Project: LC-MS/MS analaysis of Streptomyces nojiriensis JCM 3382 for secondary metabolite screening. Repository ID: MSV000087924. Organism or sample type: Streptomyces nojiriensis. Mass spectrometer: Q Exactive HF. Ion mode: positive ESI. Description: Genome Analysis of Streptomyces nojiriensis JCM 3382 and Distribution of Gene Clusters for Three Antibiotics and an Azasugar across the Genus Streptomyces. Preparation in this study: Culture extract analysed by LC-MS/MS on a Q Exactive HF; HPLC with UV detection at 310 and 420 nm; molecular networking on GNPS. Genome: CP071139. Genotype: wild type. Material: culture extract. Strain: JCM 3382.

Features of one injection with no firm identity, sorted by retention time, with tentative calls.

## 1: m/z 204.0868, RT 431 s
85.0291:17[C4H5O2+] 86.0971:11[C5H12N+] 97.0289:12[C5H5O2+] 113.9641:100 126.0553:17[C6H8NO2+ (C2H6O3 lost)] 138.0551:29[C7H8NO2+ (CH6O3 lost)] 142.0865:13[C7H12NO2+ (CH2O3 lost)] 144.0656:16[C6H10NO3+ (C2H4O2 lost)] 149.0235:40 158.0815:23[C7H12NO3+ (CH2O2 lost)] 158.1177:49 176.0919:16[C7H14NO4+ (CO lost)] 186.0763:21[C8H12NO4+ (H2O lost)] 204.0868:44[C8H14NO5+ precursor]
Annotation: The ion is C8H14NO5+. Confidence 0.99.

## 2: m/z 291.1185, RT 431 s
84.0451:11[C4H6NO+] 90.0556:26[C3H8NO2+] 114.0554:24[C5H8NO2+] 128.0708:12[C6H10NO2+] 132.0658:13[C5H10NO3+] 136.0620:33 142.0501:100[C6H8NO3+] 144.1021:22[C7H14NO2+] 156.0657:91[C7H10NO3+] 158.1180:13[C8H16NO2+] 161.0598:11[C10H9O2+] 170.0450:19[C7H8NO4+] 174.0763:11[C7H12NO4+] 202.0713:54[C8H12NO5+ (C3H7NO2 lost)]
Annotation: Tentative composition C11H19N2O7+. Confidence 0.61.

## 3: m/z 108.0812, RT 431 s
77.0020:2 77.9995:10 86.0070:3 87.0047:14 93.0579:97[C6H7N+•] 94.0611:6 108.0812:100[C7H10N+ precursor]
Annotation: [M+H]+ of C7H9N; probably N-Methylaniline, CNc1ccccc1 or a near isomer. Confidence 0.82.
Chance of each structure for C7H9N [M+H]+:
46% N-Methylaniline, CNc1ccccc1
54% other

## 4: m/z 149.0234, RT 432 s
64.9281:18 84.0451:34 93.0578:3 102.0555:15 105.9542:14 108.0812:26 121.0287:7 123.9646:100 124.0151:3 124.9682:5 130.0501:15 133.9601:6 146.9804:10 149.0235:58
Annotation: The ion is C8H5O3+. May be an in-source fragment. Much of the strong signal is not assigned to this ion.

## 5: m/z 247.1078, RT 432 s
60.0817:6[C3H10N+] 86.0971:8 102.0555:11[C4H8NO2+] 114.0552:5[C5H8NO2+] 130.0502:10[C5H8NO3+] 130.0650:5[C9H8N+] 144.1021:6 158.0602:20[C10H8NO+ (C3H7NO2 lost)] 160.0757:6[C10H10NO+ (C3H5NO2 lost)] 188.0922:7 201.1025:100[C12H13N2O+ (CH2O2 lost)] 202.1062:14 229.0817:15 247.1083:59[C13H15N2O3+ precursor]
Annotation: Ion C13H15N2O3+, likely [M+H]+ of C13H14N2O3; structure open. Confidence 0.80.

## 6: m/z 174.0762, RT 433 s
57.0708:30[C4H9+] 70.0659:11[C4H8N+] 84.0451:26[C4H6NO+ (C3H6O3 lost)] 98.9847:71 114.0553:100[C5H8NO2+ (C2H4O2 lost)] 116.0533:12 126.0917:11 128.0709:67[C6H10NO2+ (CH2O2 lost)] 131.9301:17 132.0037:17 150.0143:14 156.0658:14[C7H10NO3+ (H2O lost)] 172.0971:12 174.0761:75[C7H12NO4+ precursor]
Annotation: Ion C7H12NO4+, likely [M+H]+ of C7H11NO4; structure open. Confidence 0.84.

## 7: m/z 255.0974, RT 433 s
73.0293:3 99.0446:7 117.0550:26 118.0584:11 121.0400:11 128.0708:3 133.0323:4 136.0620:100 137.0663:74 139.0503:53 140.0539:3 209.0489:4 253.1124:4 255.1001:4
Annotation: Tentative composition C11H15N2O5+. This ion alone may not settle the call.

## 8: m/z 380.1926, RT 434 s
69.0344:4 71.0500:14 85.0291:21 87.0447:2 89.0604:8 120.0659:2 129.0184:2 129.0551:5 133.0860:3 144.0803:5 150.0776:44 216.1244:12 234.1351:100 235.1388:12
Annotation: Neutral losses: C6H10O4 to 234.1351. Candidate ion formulas, none certain: C17H26N5O5+ (score 0.84, explains 72%). Top candidate: [M+H]+ of C17H25N5O5. If C17H26N5O5+: assigned ions: 150.0776 C6H8N5+, 144.0803 C10H10N+, 129.0551 C6H9O3+, 85.0291 C4H5O2+, 71.0500 C4H7O+. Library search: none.

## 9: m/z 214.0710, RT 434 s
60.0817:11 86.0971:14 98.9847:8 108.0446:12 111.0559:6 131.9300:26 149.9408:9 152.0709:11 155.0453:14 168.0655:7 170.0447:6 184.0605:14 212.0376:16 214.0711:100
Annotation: Ion C9H12NO5+, likely [M+H]+ of C9H11NO5; structure open.

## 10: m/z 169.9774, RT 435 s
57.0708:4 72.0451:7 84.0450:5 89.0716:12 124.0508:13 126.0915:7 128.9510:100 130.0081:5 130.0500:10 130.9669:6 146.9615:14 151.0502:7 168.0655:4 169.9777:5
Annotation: Likely iron adduct ion: FeC4H6N2O2+. Confidence 0.97.

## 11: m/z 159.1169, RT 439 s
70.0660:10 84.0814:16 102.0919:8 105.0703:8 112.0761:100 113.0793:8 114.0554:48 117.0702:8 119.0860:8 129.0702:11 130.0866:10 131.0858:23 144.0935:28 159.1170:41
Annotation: Neutral losses: C2H4 to 131.0858. Small ions: 131.0858 C10H11+, 129.0702 C10H9+, 119.0860 C9H11+, 117.0702 C9H9+, 105.0703 C8H9+. Formula: undetermined. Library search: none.

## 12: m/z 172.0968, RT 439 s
57.0708:54[C4H9+] 59.9912:16 84.0815:21[C5H10N+ (C3H4O3 lost)] 89.0716:17 98.9847:89 114.0554:31[C5H8NO2+ (C3H6O lost)] 116.0532:18 126.0916:100[C7H12NO+ (CH2O2 lost)] 128.0709:24[C6H10NO2+ (C2H4O lost)] 130.9667:20 131.9301:21 132.0038:20 150.0144:20 172.0970:99[C8H14NO3+ precursor]
Annotation: Ion C8H14NO3+, likely [M+H]+ of C8H13NO3; structure open. Confidence 0.83.

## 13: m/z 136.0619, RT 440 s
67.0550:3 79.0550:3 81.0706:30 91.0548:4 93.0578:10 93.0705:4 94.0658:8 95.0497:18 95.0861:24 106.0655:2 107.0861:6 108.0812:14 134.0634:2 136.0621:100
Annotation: Tentative composition C5H6N5+. The call may need more than this one scan.

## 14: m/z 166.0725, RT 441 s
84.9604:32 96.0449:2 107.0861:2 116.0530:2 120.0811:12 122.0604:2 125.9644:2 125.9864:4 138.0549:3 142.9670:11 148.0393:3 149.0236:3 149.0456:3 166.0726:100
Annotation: Tentative composition C6H8N5O+. The call may need more than this one scan.

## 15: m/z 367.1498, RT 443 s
85.0292:14[C4H5O2+] 130.0653:17[C9H8N+] 144.0811:21[C10H10N+] 156.0809:23[C11H10N+] 188.0708:88[C11H10NO2+] 207.0318:14 218.0665:16[C8H12NO6+] 229.0972:100[C13H13N2O2+] 258.1125:29[C15H16NO3+] 263.0583:39[C16H9NO3+•] 265.0553:15 276.1236:23[C15H18NO4+ (C2H5NO3 lost)] 320.0704:20 332.1121:51
Annotation: [M+H]+ of C17H22N2O7; probably 1-beta-D-Glucopyranosyl-L-tryptophan, NC(Cc1cn(C2OC(CO)C(O)C(O)C2O)c2ccccc12)C(=O)O or a near isomer. Confidence 0.82.
Chance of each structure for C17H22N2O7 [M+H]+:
30% Tryptophan 2-C-mannoside, NC(Cc1c(C2OC(CO)C(O)C(O)C2O)[nH]c2ccccc12)C(=O)O
22% 1-beta-D-Glucopyranosyl-L-tryptophan, NC(Cc1cn(C2OC(CO)C(O)C(O)C2O)c2ccccc12)C(=O)O
3% O=C(O)C1Cc2c([nH]c3ccccc23)C(C(O)C(O)C(O)C(O)CO)N1
45% other

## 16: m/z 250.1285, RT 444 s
55.0552:11[C4H7+] 73.0656:16[C4H9O+] 98.0607:8[C5H8NO+] 101.0602:86[C5H9O2+] 117.0550:11[C5H9O3+] 132.0658:13[C5H10NO3+] 136.0619:90 160.0606:73[C6H10NO4+ (C4H10O2 lost)] 178.0712:24[C6H12NO5+ (C4H8O lost)] 214.1076:24[C10H16NO4+ (2 H2O lost)] 232.0849:8 232.1181:100[C10H18NO5+ (H2O lost)] 233.1216:11 248.1811:19
Annotation: Ion C10H20NO6+, likely [M+H]+ of C10H19NO6; structure open. Confidence 0.81.

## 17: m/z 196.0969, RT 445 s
72.9379:4 81.0342:5[C5H5O+] 89.0604:5[C4H9O2+] 96.0450:45[C5H6NO+] 113.9641:44 131.9745:4 148.0758:47[C9H10NO+ (CH4O2 lost)] 149.0795:8 153.1277:5 154.0501:10[C7H8NO3+ (C3H6 lost)] 160.0608:4 178.0501:6 194.0814:18 196.0971:100[C10H14NO3+ precursor]
Annotation: Ion C10H14NO3+, likely [M+H]+ of C10H13NO3; structure open. Confidence 0.70.

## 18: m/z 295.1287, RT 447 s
84.0450:18[C4H6NO+] 120.0810:100[C8H10N+] 130.0500:13[C5H8NO3+] 132.1021:9[C6H14NO2+] 134.0449:13[C4H8NO4+] 166.0864:52[C9H12NO2+] 186.0914:9[C12H12NO+] 212.0556:11[C9H10NO5+ (C5H9N lost)] 230.1387:22 232.0992:8 258.1336:28 260.0765:24 276.1440:15 278.0878:9
Annotation: Tentatively Glutamylphenylalanine, NC(CCC(=O)NC(Cc1ccccc1)C(=O)O)C(=O)O (C14H18N2O5, [M+H]+). Confidence 0.58.
Chance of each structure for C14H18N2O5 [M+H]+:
58% Glutamylphenylalanine, NC(CCC(=O)NC(Cc1ccccc1)C(=O)O)C(=O)O
42% other

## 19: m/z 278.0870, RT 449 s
84.0451:26[C4H6NO+] 86.0971:28[C5H12N+] 97.0290:31[C5H5O2+] 104.0533:54 130.0501:39[C5H8NO3+] 133.0320:46 134.0450:29[C4H8NO4+] 143.0580:24 149.0235:100[C8H5O3+] 150.0584:62 212.0555:40[C9H10NO5+ (CH6O3 lost)] 230.1389:46 258.1336:44 260.0764:39[C10H14NO7+ (H2O lost)]
Annotation: Tentative composition C10H16NO8+. Confidence 0.59.

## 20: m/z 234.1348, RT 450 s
70.0296:9[C3H4NO+] 70.0660:4 72.0816:19[C4H10N+] 74.0244:5 118.0866:10 150.0776:100[C6H8N5+ (C5H8O lost)] 151.0822:6 156.0656:4 162.0775:12[C7H8N5+ (C4H8O lost)] 187.1080:19 188.1271:3 193.9299:4 216.1245:17[C11H14N5+ (H2O lost)] 234.1349:17[C11H16N5O+ precursor]
Annotation: Tentative composition C11H16N5O+. The call may need more than this one scan. Confidence 0.84.
Chance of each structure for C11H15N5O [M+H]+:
23% 2-methyl-4-[(9-methylpurin-6-yl)amino]but-2-en-1-ol, CC(=CCNc1ncnc2c1ncn2C)CO
3% 2-methyl-4-[(7-methylpurin-6-yl)amino]but-2-en-1-ol, CC(=CCNc1ncnc2ncn(C)c12)CO
3% CC(=CCNc1ncn(C)c2ncnc1-2)CO (in silico)
71% other

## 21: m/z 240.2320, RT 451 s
70.0659:100[C4H8N+] 71.0692:5 76.0400:5 82.0658:3 84.0814:4 110.0604:3 114.0553:2 195.0727:3 207.0321:6 208.0162:7 210.0129:3 218.0752:11 219.0739:7 240.2322:29[C15H30NO+ precursor]
Annotation: Ion C15H30NO+, likely [M+H]+ of C15H29NO; structure open. Confidence 0.77.

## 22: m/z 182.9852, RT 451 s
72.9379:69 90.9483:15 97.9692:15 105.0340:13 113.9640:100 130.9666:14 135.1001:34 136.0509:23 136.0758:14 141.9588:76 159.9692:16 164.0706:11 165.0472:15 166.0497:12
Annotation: Formula: undetermined. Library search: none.

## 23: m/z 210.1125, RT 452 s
69.0707:3[C5H9+] 70.0659:23[C4H8N+] 80.0502:2[C5H6N+] 96.0449:27[C5H6NO+] 110.0604:2[C6H8NO+] 121.0651:12[C8H9O+ (C3H7NO2 lost)] 128.9512:2 162.0910:3[C10H12NO+ (CH4O2 lost)] 164.0706:32[C9H10NO2+ (C2H6O lost)] 164.1069:4[C10H14NO+ (CH2O2 lost)] 165.0747:3 181.0611:2 208.0974:2 210.1125:100[C11H16NO3+ precursor]
Annotation: Ion C11H16NO3+, likely [M+H]+ of C11H15NO3; structure open. Confidence 0.84.

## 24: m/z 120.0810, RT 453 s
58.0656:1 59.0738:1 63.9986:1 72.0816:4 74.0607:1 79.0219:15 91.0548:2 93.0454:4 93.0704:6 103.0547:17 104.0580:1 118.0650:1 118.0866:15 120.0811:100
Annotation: The ion is C8H10N+.

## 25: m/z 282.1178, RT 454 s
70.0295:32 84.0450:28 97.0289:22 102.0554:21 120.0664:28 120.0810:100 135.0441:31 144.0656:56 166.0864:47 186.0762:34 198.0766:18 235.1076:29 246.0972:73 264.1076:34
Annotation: Neutral losses: H2O to 264.1076, 2 H2O to 246.0972, C6H10O5 to 120.0664, C6H12O6 to 102.0554. Small ions: 144.0656 C6H10NO3+, 120.0810 C8H10N+, 102.0554 C4H8NO2+, 97.0289 C5H5O2+, 84.0450 C4H6NO+. Possible markers: 120.0810 (phenylalanine immonium), 84.0450 (glutamate or glutamine fragment). Formula: undetermined. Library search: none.

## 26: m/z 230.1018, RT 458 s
60.0811:7[C3H10N+] 70.0660:9[C4H8N+] 72.0816:25[C4H10N+] 83.0610:21 86.0971:12[C5H12N+] 102.0554:7[C4H8NO2+] 114.0552:6[C5H8NO2+] 131.0493:9[C9H7O+ (CH9NO4 lost)] 158.0965:15 183.0919:14 184.0969:100[C9H14NO3+ (CH2O2 lost)] 185.1004:9 188.0710:7 230.1033:29
Annotation: Tentative composition C10H16NO5+. The call may need more than this one scan. Confidence 0.69.
Chance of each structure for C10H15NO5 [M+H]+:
10% CC(C)C(C(=O)O)N1C(=O)CCC1C(=O)O (in silico)
3% CC(C)C(C(=O)O)N1CC(C(=O)O)CC1=O
87% other

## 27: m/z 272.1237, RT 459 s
70.0659:100[C4H8N+] 84.0451:16[C4H6NO+] 97.0765:27[C5H9N2+] 108.0448:11[C6H6NO+] 112.0760:12[C6H10NO+] 125.0235:14[C6H5O3+] 126.0552:47[C6H8NO2+] 130.0500:20[C5H8NO3+] 143.0816:27[C6H11N2O2+] 182.0926:13[C8H12N3O2+ (C3H6O3 lost)] 209.0923:11[C10H13N2O3+ (CH5NO2 lost)] 236.1030:16[C11H14N3O3+ (2 H2O lost)] 254.1136:98[C11H16N3O4+ (H2O lost)] 272.1245:61[C11H18N3O5+ precursor]
Annotation: Tentative composition C11H18N3O5+. Confidence 0.63.

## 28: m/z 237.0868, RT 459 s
70.0659:100[C4H8N+] 74.0244:4[C2H4NO2+] 76.0401:4[C2H6NO2+] 84.0815:4[C5H10N+] 108.0811:7[C7H10N+] 123.0555:10[C6H7N2O+] 146.0601:74[C9H8NO+ (C2H5NO3 lost)] 147.0636:6 160.0605:4 195.0724:5 202.0170:5 207.0321:9 208.0162:9 218.0753:27
Annotation: Tentative composition C11H13N2O4+. Confidence 0.86.

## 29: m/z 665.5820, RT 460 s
70.0659:31[C4H8N+] 115.0869:100[C5H11N2O+] 116.0710:8[C5H10NO2+] 116.0904:5 120.0811:8[C8H10N+] 133.0970:4[C5H13N2O2+] 166.0864:7[C9H12NO2+] 311.2945:15 347.3062:2 365.3168:6[C22H41N2O2+] 366.2975:3 379.3342:3 383.3265:4 397.3417:3
Annotation: Tentatively CCCCCCCCCC=CCCCCCCCCCC(=O)OC(CCCCCC)CCCCCCC(=O)NC(CCCN)C(=O)O or a related isomer (C40H76N2O5, [M+H]+). Confidence 0.52.
